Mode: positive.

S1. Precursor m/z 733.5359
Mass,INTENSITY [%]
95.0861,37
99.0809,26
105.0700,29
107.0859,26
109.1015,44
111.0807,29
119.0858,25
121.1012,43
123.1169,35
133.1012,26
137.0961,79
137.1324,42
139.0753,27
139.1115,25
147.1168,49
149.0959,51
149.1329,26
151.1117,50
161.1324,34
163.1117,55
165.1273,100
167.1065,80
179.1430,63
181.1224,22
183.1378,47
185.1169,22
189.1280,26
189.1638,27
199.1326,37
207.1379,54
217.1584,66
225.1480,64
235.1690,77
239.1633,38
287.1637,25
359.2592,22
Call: Candidate ion formulas, none certain: C42H73N2O8+ 0.34. By mass alone: 161.1324 C12H17+, 149.1329 C11H17+, 147.1168 C11H15+, 137.1324 C10H17+, 133.1012 C10H13+, 123.1169 C9H15+, 121.1012 C9H13+, 119.0858 C9H11+, 111.0807 C7H11O+, 109.1015 C8H13+, 107.0859 C8H11+, 105.0700 C8H9+, 99.0809 C6H11O+, 95.0861 C7H11+. RT = 465 s

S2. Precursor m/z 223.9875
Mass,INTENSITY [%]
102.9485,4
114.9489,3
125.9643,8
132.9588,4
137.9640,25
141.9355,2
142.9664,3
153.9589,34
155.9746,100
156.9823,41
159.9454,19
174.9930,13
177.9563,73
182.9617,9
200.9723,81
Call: Reads as inorganic or metal-containing ion. RT = 465 s

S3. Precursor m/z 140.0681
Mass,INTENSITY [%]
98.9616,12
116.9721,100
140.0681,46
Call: Reads as inorganic or metal-containing ion. This scan alone may not settle the call. RT = 465 s

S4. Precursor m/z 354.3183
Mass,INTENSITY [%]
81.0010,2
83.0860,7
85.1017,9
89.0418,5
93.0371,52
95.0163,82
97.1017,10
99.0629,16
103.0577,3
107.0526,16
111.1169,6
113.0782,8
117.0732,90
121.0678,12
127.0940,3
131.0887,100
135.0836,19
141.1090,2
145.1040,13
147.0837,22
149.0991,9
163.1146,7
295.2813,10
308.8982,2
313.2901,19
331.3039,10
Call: By mass alone: 111.1169 C8H15+, 97.1017 C7H13+, 85.1017 C6H13+, 83.0860 C6H11+. RT = 466 s

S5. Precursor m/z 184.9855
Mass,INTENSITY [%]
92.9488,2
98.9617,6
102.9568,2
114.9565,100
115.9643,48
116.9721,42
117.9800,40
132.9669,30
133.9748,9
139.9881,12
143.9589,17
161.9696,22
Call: Reads as inorganic or metal-containing ion. RT = 466 s

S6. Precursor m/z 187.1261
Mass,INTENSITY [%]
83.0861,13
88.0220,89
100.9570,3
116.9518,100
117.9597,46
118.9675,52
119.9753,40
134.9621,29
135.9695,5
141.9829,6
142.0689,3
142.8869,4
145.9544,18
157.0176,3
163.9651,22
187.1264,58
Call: Tentative composition C9H19N2S+. Much of the strong signal is not assigned to this ion. RT = 467 s

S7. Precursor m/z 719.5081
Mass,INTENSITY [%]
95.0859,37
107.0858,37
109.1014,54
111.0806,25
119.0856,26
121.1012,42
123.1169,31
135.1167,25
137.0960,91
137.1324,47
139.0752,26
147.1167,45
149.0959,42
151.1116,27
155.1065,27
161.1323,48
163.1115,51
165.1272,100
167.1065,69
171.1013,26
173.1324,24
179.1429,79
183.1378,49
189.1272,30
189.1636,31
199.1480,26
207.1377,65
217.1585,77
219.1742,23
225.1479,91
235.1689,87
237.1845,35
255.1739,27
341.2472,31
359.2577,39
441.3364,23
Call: The ion is C42H71O9+. Class: Prenol lipids. RT = 467 s.
Structure candidates for C42H72O10 [M+H-H2O]+, most likely first: CCC(C(=O)O)C1CCC(C)C(C(C)C(O)C(C)C(=O)C(CC)C2OC3(CCCC4(CCC(C)(C5CCC(O)(CC)C(C)O5)O4)O3)C(C)CC2C)O1: 30%; CCC(C=O)C1CCC(C)C(C(C)C(O)C(C)C(=O)C(CC)C2OC3(CCC(O)C4(CCC(C)(C5CCC(O)(CC)C(C)O5)O4)O3)C(C)CC2C)O1: 9%; other: 61%
Fragment ions: 441.3364 = C29H45O3+; 359.2577 = C23H35O3+; 341.2472 = C23H33O2+; 255.1739 = C18H23O+; 237.1845 = C15H25O2+; 235.1689 = C15H23O2+; 219.1742 = C15H23O+; 217.1585 = C15H21O+; 207.1377 = C13H19O2+; 199.1480 = C15H19+; 189.1636 = C14H21+; 189.1272 = C13H17O+; 183.1378 = C11H19O2+; 179.1429 = C12H19O+; 173.1324 = C13H17+; 171.1013 = C9H15O3+; 167.1065 = C10H15O2+; 165.1272 = C11H17O+; 163.1115 = C11H15O+; 161.1323 = C12H17+; 155.1065 = C9H15O2+; 151.1116 = C10H15O+; 149.0959 = C10H13O+; 147.1167 = C11H15+; 139.0752 = C8H11O2+; 137.1324 = C10H17+; 137.0960 = C9H13O+; 135.1167 = C10H15+; 123.1169 = C9H15+; 121.1012 = C9H13+; 119.0856 = C9H11+; 111.0806 = C7H11O+; 109.1014 = C8H13+; 107.0858 = C8H11+; 95.0859 = C7H11+

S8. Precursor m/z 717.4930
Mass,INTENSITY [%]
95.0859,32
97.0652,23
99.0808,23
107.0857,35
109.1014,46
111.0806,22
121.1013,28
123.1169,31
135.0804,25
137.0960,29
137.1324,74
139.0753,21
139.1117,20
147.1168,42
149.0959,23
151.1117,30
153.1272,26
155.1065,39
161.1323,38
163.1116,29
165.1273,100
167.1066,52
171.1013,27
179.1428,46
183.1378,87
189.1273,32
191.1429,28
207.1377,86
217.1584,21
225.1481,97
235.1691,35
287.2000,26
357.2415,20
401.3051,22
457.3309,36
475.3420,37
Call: [M+H-H2O]+ of C42H70O10; a weak lead is 17-Epi-deoxy(O-8)-salinomycin, CCC(C(=O)O)C1CCC(C)C(C(C)C(O)C(C)C(=O)C(CC)C2OC3(C=CCC4(CCC(C)(C5CCC(O)(CC)C(C)O5)O4)O3)C(C)CC2C)O1 or something close to it. RT = 467 s.
Structure candidates, most likely first: 17-Epi-deoxy(O-8)-salinomycin, CCC(C(=O)O)C1CCC(C)C(C(C)C(O)C(C)C(=O)C(CC)C2OC3(C=CCC4(CCC(C)(C5CCC(O)(CC)C(C)O5)O4)O3)C(C)CC2C)O1 as [M+H-H2O]+: 35%; CCC(C(=O)O)C1CCC(C)C(C(C)C(O)C(C)C(=O)C(CC)C2OC3(CCC(O)C4(CCC(C)(C5CCC(O)(CC)C(C)O5)O4)O3)C(C)CC2C)O1 as [M+H-2H2O]+: 12%; CCC(CC(C)C(O)C(C)C1OC(C(CC)C(=O)O)CCC1C)C1OC2(C=CC(=O)C3(CCC(C)(C4CCC(O)(CC)C(C)O4)O3)O2)C(C)CC1C as [M+H-H2O]+: 5%; CCC1CCC(C2(C)CCC3(O2)OC2(CCC3=O)OC(C(CC)C(=O)C(C)C(O)C(C)C3OC(C(CC)C(=O)O)CCC3C)C(C)CC2C)OC1C as [M+H-H2O]+: 4%; other: 44%
Fragment ions: 475.3420 = C29H47O5+; 457.3309 = C29H45O4+; 401.3051 = C26H41O3+; 287.2000 = C19H27O2+; 235.1691 = C15H23O2+; 225.1481 = C13H21O3+; 217.1584 = C15H21O+; 207.1377 = C13H19O2+; 191.1429 = C13H19O+; 189.1273 = C13H17O+; 183.1378 = C11H19O2+; 179.1428 = C12H19O+; 171.1013 = C9H15O3+; 167.1066 = C10H15O2+; 165.1273 = C11H17O+; 163.1116 = C11H15O+; 161.1323 = C12H17+; 155.1065 = C9H15O2+; 153.1272 = C10H17O+; 151.1117 = C10H15O+; 149.0959 = C10H13O+; 147.1168 = C11H15+; 139.1117 = C9H15O+; 139.0753 = C8H11O2+; 137.1324 = C10H17+; 137.0960 = C9H13O+; 135.0804 = C9H11O+; 123.1169 = C9H15+; 121.1013 = C9H13+; 111.0806 = C7H11O+; 109.1014 = C8H13+; 107.0857 = C8H11+; 99.0808 = C6H11O+; 97.0652 = C6H9O+; 95.0859 = C7H11+

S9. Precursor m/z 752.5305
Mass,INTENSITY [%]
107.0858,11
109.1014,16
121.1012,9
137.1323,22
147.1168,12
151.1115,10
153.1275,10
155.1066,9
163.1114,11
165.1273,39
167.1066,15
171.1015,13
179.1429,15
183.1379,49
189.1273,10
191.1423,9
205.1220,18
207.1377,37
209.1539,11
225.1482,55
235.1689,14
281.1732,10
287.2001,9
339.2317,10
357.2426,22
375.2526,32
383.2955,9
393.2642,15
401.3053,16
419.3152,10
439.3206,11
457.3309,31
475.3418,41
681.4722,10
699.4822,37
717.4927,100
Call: [M+NH4]+ of C42H70O10; a weak lead is 17-Epi-deoxy(O-8)-salinomycin, CCC(C(=O)O)C1CCC(C)C(C(C)C(O)C(C)C(=O)C(CC)C2OC3(C=CCC4(CCC(C)(C5CCC(O)(CC)C(C)O5)O4)O3)C(C)CC2C)O1 or something close to it. RT = 469 s.
Structure candidates for C42H70O10 [M+NH4]+, most likely first: 17-Epi-deoxy(O-8)-salinomycin, CCC(C(=O)O)C1CCC(C)C(C(C)C(O)C(C)C(=O)C(CC)C2OC3(C=CCC4(CCC(C)(C5CCC(O)(CC)C(C)O5)O4)O3)C(C)CC2C)O1: 41%; CCC1CCC(C2(C)CCC3(O2)OC2(CCC3=O)OC(C(CC)C(=O)C(C)C(O)C(C)C3OC(C(CC)C(=O)O)CCC3C)C(C)CC2C)OC1C: 10%; CCC(C=O)C1CCC(C)C(C(C)C(O)C(C)C(=O)C(CC)C2OC3(C=CC(O)C4(CCC(C)(C5CCC(O)(CC)C(C)O5)O4)O3)C(C)CC2C)O1: 5%; CCC(CC(C)C(O)C(C)C1OC(C(CC)C(=O)O)CCC1C)C1OC2(C=CC(=O)C3(CCC(C)(C4CCC(O)(CC)C(C)O4)O3)O2)C(C)CC1C: 4%; other: 40%
Fragment ions: 717.4927 = C42H69O9+ (H2O + NH3 lost); 699.4822 = C42H67O8+ (2 H2O + NH3 lost); 681.4722 = C42H65O7+ (H9NO3 lost); 475.3418 = C29H47O5+; 457.3309 = C29H45O4+; 419.3152 = C26H43O4+; 401.3053 = C26H41O3+; 393.2642 = C23H37O5+; 383.2955 = C26H39O2+; 375.2526 = C23H35O4+; 357.2426 = C23H33O3+; 339.2317 = C23H31O2+; 287.2001 = C19H27O2+; 235.1689 = C15H23O2+; 225.1482 = C13H21O3+; 209.1539 = C13H21O2+; 207.1377 = C13H19O2+; 205.1220 = C13H17O2+; 189.1273 = C13H17O+; 183.1379 = C11H19O2+; 179.1429 = C12H19O+; 171.1015 = C9H15O3+; 167.1066 = C10H15O2+; 165.1273 = C11H17O+; 163.1114 = C11H15O+; 155.1066 = C9H15O2+; 153.1275 = C10H17O+; 151.1115 = C10H15O+; 147.1168 = C11H15+; 137.1323 = C10H17+; 121.1012 = C9H13+; 109.1014 = C8H13+; 107.0858 = C8H11+

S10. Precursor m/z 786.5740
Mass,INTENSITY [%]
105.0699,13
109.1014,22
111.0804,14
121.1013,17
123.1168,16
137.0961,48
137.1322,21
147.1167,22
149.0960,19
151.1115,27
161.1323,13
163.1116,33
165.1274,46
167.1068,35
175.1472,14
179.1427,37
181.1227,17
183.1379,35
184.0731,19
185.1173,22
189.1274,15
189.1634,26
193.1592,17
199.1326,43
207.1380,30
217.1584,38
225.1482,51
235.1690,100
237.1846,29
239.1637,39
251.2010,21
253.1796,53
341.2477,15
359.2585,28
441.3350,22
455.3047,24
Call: By mass alone: 161.1323 C12H17+, 147.1167 C11H15+, 137.1322 C10H17+, 123.1168 C9H15+, 121.1013 C9H13+, 109.1014 C8H13+, 105.0699 C8H9+. RT = 469 s

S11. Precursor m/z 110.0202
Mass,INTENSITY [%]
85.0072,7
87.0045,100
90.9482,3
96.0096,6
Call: Likely magnesium adduct ion: MgC2H4N3O+. RT = 470 s

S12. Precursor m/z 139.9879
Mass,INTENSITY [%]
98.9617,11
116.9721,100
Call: Reads as inorganic or metal-containing ion. This scan alone may not settle the call. RT = 470 s

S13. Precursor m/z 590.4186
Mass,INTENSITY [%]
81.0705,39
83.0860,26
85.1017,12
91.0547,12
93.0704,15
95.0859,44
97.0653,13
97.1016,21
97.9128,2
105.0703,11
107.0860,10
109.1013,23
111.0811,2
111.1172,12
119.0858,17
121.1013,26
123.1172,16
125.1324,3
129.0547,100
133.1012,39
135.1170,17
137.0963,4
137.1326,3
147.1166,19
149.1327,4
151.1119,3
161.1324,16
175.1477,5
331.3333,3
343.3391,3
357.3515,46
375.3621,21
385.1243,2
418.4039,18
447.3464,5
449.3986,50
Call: Likely formula C31H60NO7P ([M+H]+, ion C31H61NO7P+). Class: Glycerophospholipids. RT = 470 s.
Fragment ions: 449.3986 = C29H53O3+; 447.3464 = C28H47O4+; 418.4039 = C28H52NO+; 375.3621 = C26H47O+; 357.3515 = C26H45+; 175.1477 = C13H19+; 161.1324 = C12H17+; 147.1166 = C11H15+; 137.0963 = C9H13O+; 135.1170 = C10H15+; 133.1012 = C10H13+; 129.0547 = C6H9O3+; 123.1172 = C9H15+; 121.1013 = C9H13+; 119.0858 = C9H11+; 111.1172 = C8H15+; 109.1013 = C8H13+; 107.0860 = C8H11+; 105.0703 = C8H9+; 97.1016 = C7H13+; 97.0653 = C6H9O+; 95.0859 = C7H11+; 93.0704 = C7H9+; 91.0547 = C7H7+; 85.1017 = C6H13+; 83.0860 = C6H11+; 81.0705 = C6H9+

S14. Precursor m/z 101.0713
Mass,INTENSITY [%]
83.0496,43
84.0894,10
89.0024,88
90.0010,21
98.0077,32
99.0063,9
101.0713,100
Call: Tentative composition C4H9N2O+. This spectrum alone may not be enough to confirm it. Much of the strong signal is not assigned to this ion. RT = 471 s

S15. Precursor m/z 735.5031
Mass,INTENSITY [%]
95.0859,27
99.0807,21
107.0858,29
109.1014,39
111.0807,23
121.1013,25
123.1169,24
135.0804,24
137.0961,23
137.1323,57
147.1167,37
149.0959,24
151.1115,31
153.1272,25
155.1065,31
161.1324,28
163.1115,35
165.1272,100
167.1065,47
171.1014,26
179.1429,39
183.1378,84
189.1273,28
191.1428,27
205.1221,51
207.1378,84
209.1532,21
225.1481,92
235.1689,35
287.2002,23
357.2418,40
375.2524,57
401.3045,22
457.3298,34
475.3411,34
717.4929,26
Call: [M+H]+ of C42H70O10; a weak lead is 17-Epi-deoxy(O-8)-salinomycin, CCC(C(=O)O)C1CCC(C)C(C(C)C(O)C(C)C(=O)C(CC)C2OC3(C=CCC4(CCC(C)(C5CCC(O)(CC)C(C)O5)O4)O3)C(C)CC2C)O1 or something close to it. Class: Prenol lipids. RT = 471 s.
Structure candidates, most likely first: 17-Epi-deoxy(O-8)-salinomycin, CCC(C(=O)O)C1CCC(C)C(C(C)C(O)C(C)C(=O)C(CC)C2OC3(C=CCC4(CCC(C)(C5CCC(O)(CC)C(C)O5)O4)O3)C(C)CC2C)O1 as [M+H]+: 33%; CCC1CCC(C2(C)CCC3(O2)OC2(CCC3=O)OC(C(CC)C(=O)C(C)C(O)C(C)C3OC(C(CC)C(=O)O)CCC3C)C(C)CC2C)OC1C as [M+H]+: 7%; CCC(C(=O)O)C1CCC(C)C(C(C)C(O)C(C)C(=O)C(CC)C2OC3(CCC(O)C4(CCC(C)(C5CCC(O)(CC)C(C)O5)O4)O3)C(C)CC2C)O1 as [M+H-H2O]+: 5%; CCC(CC(C)C(O)C(C)C1OC(C(CC)C(=O)O)CCC1C)C1OC2(C=CC(=O)C3(CCC(C)(C4CCC(O)(CC)C(C)O4)O3)O2)C(C)CC1C as [M+H]+: 5%; CCC(C=O)C1CCC(C)C(C(C)C(O)C(C)C(=O)C(CC)C2OC3(C=CC(O)C4(CCC(C)(C5CCC(O)(CC)C(C)O5)O4)O3)C(C)CC2C)O1 as [M+H]+: 3%; other: 47%
Fragment ions: 717.4929 = C42H69O9+ (H2O lost); 475.3411 = C29H47O5+; 401.3045 = C26H41O3+; 375.2524 = C23H35O4+; 357.2418 = C23H33O3+; 287.2002 = C19H27O2+; 235.1689 = C15H23O2+; 225.1481 = C13H21O3+; 209.1532 = C13H21O2+; 207.1378 = C13H19O2+; 205.1221 = C13H17O2+; 191.1428 = C13H19O+; 189.1273 = C13H17O+; 183.1378 = C11H19O2+; 179.1429 = C12H19O+; 171.1014 = C9H15O3+; 167.1065 = C10H15O2+; 165.1272 = C11H17O+; 163.1115 = C11H15O+; 161.1324 = C12H17+; 155.1065 = C9H15O2+; 153.1272 = C10H17O+; 151.1115 = C10H15O+; 149.0959 = C10H13O+; 147.1167 = C11H15+; 137.1323 = C10H17+; 137.0961 = C9H13O+; 135.0804 = C9H11O+; 123.1169 = C9H15+; 121.1013 = C9H13+; 111.0807 = C7H11O+; 109.1014 = C8H13+; 107.0858 = C8H11+; 99.0807 = C6H11O+; 95.0859 = C7H11+

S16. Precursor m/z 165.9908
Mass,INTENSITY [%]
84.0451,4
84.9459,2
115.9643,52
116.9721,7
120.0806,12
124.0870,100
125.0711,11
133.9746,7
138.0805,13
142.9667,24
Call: No annotation. RT = 471 s

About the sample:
Species: Streptomyces albus
Mass spectrometer: Q Exactive
Preparation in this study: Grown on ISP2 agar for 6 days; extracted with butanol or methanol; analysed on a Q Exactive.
Study design: Streptomyces albus ATCC 21838 was grown on ISP2 agar and extracted with butanol and methanol to profile its metabolites.
Sample metadata: medium: ISP2 agar; time: 6 days; strain: ATCC 21838
Study: Streptomyces albus ATCC 21838
Accession: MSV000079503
